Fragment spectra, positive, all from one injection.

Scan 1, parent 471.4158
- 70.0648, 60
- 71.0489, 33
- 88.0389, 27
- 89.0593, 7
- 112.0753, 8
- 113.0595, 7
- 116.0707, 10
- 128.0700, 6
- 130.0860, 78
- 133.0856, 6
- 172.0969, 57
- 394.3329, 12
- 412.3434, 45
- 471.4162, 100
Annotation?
Formula candidates: C27H55N2O4+, score 0.69. Top candidate: [M+H]+ of C27H54N2O4. If C27H55N2O4+: fragment formulas: 172.0969 C8H14NO3+, 130.0860 C6H12NO2+, 128.0700 C6H10NO2+, 116.0707 C5H10NO2+, 113.0595 C6H9O2+, 112.0753 C6H10NO+, 88.0389 C3H6NO2+, 71.0489 C4H7O+, 70.0648 C4H8N+. tR 9.7 min.

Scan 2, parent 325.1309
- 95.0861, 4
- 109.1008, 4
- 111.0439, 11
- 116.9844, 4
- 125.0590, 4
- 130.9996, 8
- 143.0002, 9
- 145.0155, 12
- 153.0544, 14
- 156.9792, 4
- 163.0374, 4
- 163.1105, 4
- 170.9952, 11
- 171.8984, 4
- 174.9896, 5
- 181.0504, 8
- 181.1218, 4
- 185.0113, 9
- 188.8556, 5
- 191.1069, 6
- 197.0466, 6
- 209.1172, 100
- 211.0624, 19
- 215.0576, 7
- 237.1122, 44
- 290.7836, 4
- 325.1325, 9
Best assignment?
Reads as calcium adduct ion (CaC13H23N3O4+). Estimated probability 0.52. tR 9.7 min.

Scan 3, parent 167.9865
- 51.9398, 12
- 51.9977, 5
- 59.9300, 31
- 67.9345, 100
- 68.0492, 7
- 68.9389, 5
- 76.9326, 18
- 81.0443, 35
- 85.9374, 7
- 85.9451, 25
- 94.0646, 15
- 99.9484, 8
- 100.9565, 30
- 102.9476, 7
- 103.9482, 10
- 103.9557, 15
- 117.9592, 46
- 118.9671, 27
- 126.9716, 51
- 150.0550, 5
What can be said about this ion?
Reads as inorganic or metal-containing ion. Estimated probability 0.80. tR 9.7 min.

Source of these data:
Source: Amycolatopsis japonicum
Acquired on: Orbitrap ID-X
Preparation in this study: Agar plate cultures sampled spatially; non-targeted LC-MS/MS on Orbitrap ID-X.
Setting: agar plate
Genotype: EDDS gene deletion mutant
Project: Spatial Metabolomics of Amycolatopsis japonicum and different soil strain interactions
